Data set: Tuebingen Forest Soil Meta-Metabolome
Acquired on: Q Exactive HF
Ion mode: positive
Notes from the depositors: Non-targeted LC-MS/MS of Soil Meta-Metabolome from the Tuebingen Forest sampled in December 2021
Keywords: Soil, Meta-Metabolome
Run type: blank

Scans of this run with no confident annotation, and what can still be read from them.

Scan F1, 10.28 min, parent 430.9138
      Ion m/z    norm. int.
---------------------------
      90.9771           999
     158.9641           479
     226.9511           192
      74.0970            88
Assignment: Probably not a sample metabolite as such: salt cluster ion, C6H6O12Na7+.

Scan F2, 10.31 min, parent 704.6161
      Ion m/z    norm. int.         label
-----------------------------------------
     164.0931           999   C6H14NO4+
     704.6207           844 C42H83NNaO5+ precursor
      74.0970           433     C4H12N+
     165.0970            70
      57.0705            56       C4H9+
      59.0496            37
     220.1780            36
     226.9501            32
     299.1990            31
Assignment: Likely the lipid Cer 42:1;O4 (C42H83NO5, [M+Na]+). Another ion of the same compound would help confirm this.

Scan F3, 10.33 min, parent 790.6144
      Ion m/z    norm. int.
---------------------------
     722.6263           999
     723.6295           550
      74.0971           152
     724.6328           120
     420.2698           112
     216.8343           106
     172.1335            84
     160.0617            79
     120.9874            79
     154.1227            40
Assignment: By mass alone: 172.1335 C9H18NO2+, 160.0617 C7H6N5+, 74.0971 C4H12N+.

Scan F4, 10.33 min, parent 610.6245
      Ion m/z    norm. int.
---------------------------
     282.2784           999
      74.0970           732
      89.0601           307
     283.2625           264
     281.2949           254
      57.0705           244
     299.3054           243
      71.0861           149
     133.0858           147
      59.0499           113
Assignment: By mass alone: 89.0601 C4H9O2+, 74.0970 C4H12N+, 71.0861 C5H11+. Possible markers: 89.0601 (polyethylene glycol unit).

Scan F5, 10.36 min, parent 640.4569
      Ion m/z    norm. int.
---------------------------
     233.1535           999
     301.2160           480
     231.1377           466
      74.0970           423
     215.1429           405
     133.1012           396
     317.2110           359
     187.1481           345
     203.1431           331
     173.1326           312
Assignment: By mass alone: 173.1326 C13H17+, 133.1012 C10H13+, 74.0970 C4H12N+.

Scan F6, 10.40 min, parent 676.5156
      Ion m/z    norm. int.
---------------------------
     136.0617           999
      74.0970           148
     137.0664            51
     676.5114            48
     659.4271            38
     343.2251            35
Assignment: By mass alone: 136.0617 C5H6N5+, 74.0970 C4H12N+. Possible markers: 136.0617 (protonated adenine).

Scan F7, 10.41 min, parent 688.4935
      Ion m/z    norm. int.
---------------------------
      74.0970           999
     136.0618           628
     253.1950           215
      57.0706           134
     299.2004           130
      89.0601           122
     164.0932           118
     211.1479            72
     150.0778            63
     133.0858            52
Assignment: By mass alone: 164.0932 C7H10N5+, 150.0778 C6H8N5+, 136.0618 C5H6N5+, 89.0601 C4H9O2+, 74.0970 C4H12N+. Possible markers: 136.0618 (protonated adenine).

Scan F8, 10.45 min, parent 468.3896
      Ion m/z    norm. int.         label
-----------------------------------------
      89.0602           999
     133.0859           518
      74.0970           442
     129.9878           170
      57.0706           149       C4H9+
     217.0853           136
     177.1118           112
     283.1762           105   C12H27O7+
      90.9772           100
      69.0704            87       C5H9+
Assignment: Best ion formula, uncertain: C24H54NO7+.

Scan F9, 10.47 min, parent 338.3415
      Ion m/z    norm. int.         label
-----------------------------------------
      83.0860           999      C6H11+
      69.0705           924       C5H9+
      57.0706           832       C4H9+
      97.1016           768      C7H13+
      71.0861           501      C5H11+
      55.0549           500       C4H7+
      81.0705           490       C6H9+
      74.0971           416     C4H12N+
     111.1171           411      C8H15+
      95.0859           408      C7H11+
Assignment: Likely the lipid FA 22:1 amide (C22H43NO, [M+H]+).

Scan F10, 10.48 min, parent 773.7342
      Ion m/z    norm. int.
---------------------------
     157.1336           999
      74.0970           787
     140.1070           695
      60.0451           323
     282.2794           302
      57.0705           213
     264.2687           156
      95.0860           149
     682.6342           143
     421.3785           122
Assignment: By mass alone: 157.1336 C8H17N2O+, 140.1070 C8H14NO+, 95.0860 C7H11+, 74.0970 C4H12N+.

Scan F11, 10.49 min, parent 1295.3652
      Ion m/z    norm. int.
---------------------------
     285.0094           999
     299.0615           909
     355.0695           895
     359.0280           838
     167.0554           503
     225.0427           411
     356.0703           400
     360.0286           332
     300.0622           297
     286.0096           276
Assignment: Likely siloxane background ion.

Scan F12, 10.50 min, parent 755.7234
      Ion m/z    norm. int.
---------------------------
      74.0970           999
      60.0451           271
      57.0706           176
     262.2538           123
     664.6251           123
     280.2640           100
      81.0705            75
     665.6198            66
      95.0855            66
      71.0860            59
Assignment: Formula candidates: C46H95N2O5+, score 0.39. By mass alone: 95.0855 C7H11+, 81.0705 C6H9+, 74.0970 C4H12N+, 71.0860 C5H11+.

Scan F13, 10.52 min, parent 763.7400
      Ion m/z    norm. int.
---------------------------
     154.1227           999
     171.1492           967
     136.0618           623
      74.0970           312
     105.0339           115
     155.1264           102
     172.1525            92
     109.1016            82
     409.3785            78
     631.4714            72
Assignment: By mass alone: 171.1492 C9H19N2O+, 154.1227 C9H16NO+, 136.0618 C5H6N5+, 109.1016 C8H13+, 74.0970 C4H12N+. Possible markers: 136.0618 (protonated adenine).

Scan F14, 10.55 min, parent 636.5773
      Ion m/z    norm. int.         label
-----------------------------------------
      57.0706           999       C4H9+
      71.0862           918      C5H11+
      74.0971           818
      85.1018           604      C6H13+
      59.0498           601      C3H7O+
     283.2623           303
     311.2947           275   C20H39O2+
      97.1015           117      C7H13+
     117.0910           105    C6H13O2+
     337.1770           100
Assignment: Best ion formula, uncertain: C36H78NO7+.

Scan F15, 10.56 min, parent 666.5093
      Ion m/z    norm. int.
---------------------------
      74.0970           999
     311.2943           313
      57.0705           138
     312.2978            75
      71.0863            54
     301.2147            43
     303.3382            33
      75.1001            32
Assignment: By mass alone: 74.0970 C4H12N+, 57.0705 C4H9+.

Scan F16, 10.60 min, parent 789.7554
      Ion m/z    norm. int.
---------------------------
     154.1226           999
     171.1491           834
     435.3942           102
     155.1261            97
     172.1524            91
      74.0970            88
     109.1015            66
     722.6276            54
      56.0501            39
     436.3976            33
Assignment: By mass alone: 109.1015 C8H13+, 74.0970 C4H12N+.

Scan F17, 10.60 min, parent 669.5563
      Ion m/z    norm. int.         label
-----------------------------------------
     315.1954           999   C20H27O3+
      74.0970           489     C4H12N+
     316.1981           245
      89.0602           189
      57.0707           135       C4H9+
      59.0498           109      C3H7O+
      58.0659           104      C3H8N+
     218.1865            98
      60.0451            95     C2H6NO+
     133.0862            91
Assignment: Best ion formula, uncertain: C42H73N2O4+. Another ion of the same compound would help confirm this.

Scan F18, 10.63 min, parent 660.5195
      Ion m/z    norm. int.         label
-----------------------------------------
     301.2160           999
     193.1223           514   C12H17O2+
      74.0970           456
     302.2195           245
     133.1013           233     C10H13+
     173.1326           212     C13H17+
     255.2104           200
     253.1951           181     C19H25+
     299.2001           170
     191.1792           155     C14H23+
Assignment: Composition C40H70NO6+; not identified further.

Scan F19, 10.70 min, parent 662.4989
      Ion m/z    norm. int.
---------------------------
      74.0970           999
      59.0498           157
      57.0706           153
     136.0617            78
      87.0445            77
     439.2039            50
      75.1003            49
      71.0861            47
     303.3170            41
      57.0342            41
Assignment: Formula candidates: C39H68NO7+, score 0.64. The first would be C39H67NO7 as [M+H]+. Under C39H68NO7+: fragments: 136.0617 C4H10NO4+, 87.0445 C4H7O2+, 74.0970 C4H12N+, 71.0861 C5H11+, 59.0498 C3H7O+, 57.0706 C4H9+, 57.0342 C3H5O+.

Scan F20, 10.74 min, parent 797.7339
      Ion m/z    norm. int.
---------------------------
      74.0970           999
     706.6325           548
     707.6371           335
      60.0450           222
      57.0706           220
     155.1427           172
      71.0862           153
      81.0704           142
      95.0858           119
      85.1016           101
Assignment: By mass alone: 95.0858 C7H11+, 85.1016 C6H13+, 81.0704 C6H9+, 74.0970 C4H12N+, 71.0862 C5H11+, 60.0450 C2H6NO+.

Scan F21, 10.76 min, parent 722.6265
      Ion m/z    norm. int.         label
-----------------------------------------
     722.6259           999 C42H85NNaO6+ precursor
      74.0970           933     C4H12N+
     706.6353           496
      57.0706           260       C4H9+
      71.0862           248      C5H11+
      60.0451           237     C2H6NO+
     155.1430           190    C10H19O+
      59.0498           175      C3H7O+
      95.0860           158      C7H11+
     707.6381           152
Assignment: A weak lead: Cer 42:0;O5, C42H85NO6, [M+Na]+. Another ion of the same compound would help confirm this.

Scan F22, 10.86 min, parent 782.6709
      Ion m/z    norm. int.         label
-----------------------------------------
      74.0970           999
      57.0705           682       C4H9+
      71.0861           470      C5H11+
      85.1016           337      C6H13+
      59.0498           283      C3H7O+
     136.0620            66
      83.0858            64      C6H11+
      89.0601            60
      69.0705            58       C5H9+
     117.0910            57    C6H13O2+
Assignment: Best ion formula, uncertain: C43H92NO10+.

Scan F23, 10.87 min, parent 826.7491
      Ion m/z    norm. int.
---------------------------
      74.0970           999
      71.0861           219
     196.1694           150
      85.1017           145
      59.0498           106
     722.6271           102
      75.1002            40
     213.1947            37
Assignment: By mass alone: 85.1017 C6H13+, 74.0970 C4H12N+, 71.0861 C5H11+.

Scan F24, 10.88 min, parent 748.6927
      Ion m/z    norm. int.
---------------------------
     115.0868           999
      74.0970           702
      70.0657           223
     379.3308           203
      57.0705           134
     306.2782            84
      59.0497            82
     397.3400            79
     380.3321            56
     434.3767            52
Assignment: Formula candidates: C46H90N3O4+, score 0.42. By mass alone: 115.0868 C5H11N2O+, 74.0970 C4H12N+, 70.0657 C4H8N+, 59.0497 C3H7O+, 57.0705 C4H9+. Possible markers: 70.0657 (proline immonium).

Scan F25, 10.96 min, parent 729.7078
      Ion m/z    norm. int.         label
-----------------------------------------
      74.0971           999     C4H12N+
      60.0451           409     C2H6NO+
      57.0707           266       C4H9+
     282.2785           173
      89.0600           169
     638.6013           151
      59.0498           108      C3H7O+
     639.6050           107
     264.2683           107    C18H34N+
     185.1648            87  C10H21N2O+
Assignment: Best ion formula, uncertain: C44H93N2O5+. Another ion of the same compound would help confirm this.

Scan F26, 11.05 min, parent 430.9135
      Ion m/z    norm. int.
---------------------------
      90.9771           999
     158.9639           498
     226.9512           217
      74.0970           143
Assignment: Probably not a sample metabolite as such: salt cluster ion, C6H6O12Na7+.

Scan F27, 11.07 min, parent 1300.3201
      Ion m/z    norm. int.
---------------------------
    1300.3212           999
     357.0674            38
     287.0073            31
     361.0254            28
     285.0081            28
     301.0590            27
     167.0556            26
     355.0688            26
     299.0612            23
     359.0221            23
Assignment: Unassigned.

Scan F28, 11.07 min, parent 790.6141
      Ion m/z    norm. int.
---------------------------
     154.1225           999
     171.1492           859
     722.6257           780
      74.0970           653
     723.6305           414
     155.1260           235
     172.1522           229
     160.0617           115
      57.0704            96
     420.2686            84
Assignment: By mass alone: 171.1492 C9H19N2O+, 160.0617 C7H6N5+, 74.0970 C4H12N+, 57.0704 C4H9+.

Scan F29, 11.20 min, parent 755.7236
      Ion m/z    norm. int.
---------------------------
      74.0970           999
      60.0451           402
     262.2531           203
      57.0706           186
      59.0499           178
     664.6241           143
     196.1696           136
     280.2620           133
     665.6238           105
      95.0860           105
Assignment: By mass alone: 95.0860 C7H11+, 74.0970 C4H12N+.

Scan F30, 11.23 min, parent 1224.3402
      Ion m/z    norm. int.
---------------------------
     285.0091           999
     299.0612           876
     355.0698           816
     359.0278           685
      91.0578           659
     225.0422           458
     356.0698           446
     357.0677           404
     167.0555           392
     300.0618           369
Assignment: Likely siloxane background ion.

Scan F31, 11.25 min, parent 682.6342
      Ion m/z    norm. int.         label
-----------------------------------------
      60.0451           999     C2H6NO+
     262.2527           412    C18H32N+
     280.2635           307   C18H34NO+
      74.0970           165     C4H12N+
     298.2738           162
     664.6237           160 C42H82NO4+ loss of H2O
      81.0704           158       C6H9+
      95.0859           150      C7H11+
      69.0705           131       C5H9+
      67.0548           123       C5H7+
Assignment: C42H84NO5+; most likely C42H83NO5 as [M+H]+. No structure assigned.

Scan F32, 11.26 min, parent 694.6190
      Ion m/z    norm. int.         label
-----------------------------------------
      57.0706           999       C4H9+
      71.0862           995      C5H11+
      85.1017           642      C6H13+
      74.0970           564
      59.0498           554      C3H7O+
     117.0911           140    C6H13O2+
      99.1172           101      C7H15+
      97.1012            90      C7H13+
      83.0857            82      C6H11+
      69.0704            80       C5H9+
Assignment: Best ion formula, uncertain: C39H84NO8+.

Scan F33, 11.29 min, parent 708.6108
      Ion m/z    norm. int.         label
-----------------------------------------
     708.6121           999 C41H83NNaO6+ precursor
      74.0970           704     C4H12N+
      57.0706           170       C4H9+
      59.0496            76      C3H7O+
      69.0703            53       C5H9+
      81.0705            45       C6H9+
      95.0858            43      C7H11+
      60.0453            36     C2H6NO+
      89.0601            36
      71.0858            32      C5H11+
Assignment: Best ion formula, uncertain: C41H83NNaO6+. Another ion of the same compound would help confirm this.

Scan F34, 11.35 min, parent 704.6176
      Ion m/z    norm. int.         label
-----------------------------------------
     704.6184           999 C42H83NNaO5+ precursor
     164.0930           521   C6H14NO4+
      74.0970           349     C4H12N+
      57.0706           138       C4H9+
      59.0498           112      C3H7O+
      90.9772            78
      71.0861            70      C5H11+
     158.9643            50
     129.9877            46
     226.9518            43
Assignment: Likely the lipid Cer 42:1;O4 (C42H83NO5, [M+Na]+). Another ion of the same compound would help confirm this.
